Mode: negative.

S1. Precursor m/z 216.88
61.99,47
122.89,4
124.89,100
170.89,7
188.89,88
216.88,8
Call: Likely inorganic or metal-containing ion. A better scan would help confirm this. Estimated probability 0.78. Observed at 220 s. Collision energy 57.

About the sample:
Study organism: Eggerthella lenta
Instrument: Thermo Q Exactive HF hybrid Orbitrap
Run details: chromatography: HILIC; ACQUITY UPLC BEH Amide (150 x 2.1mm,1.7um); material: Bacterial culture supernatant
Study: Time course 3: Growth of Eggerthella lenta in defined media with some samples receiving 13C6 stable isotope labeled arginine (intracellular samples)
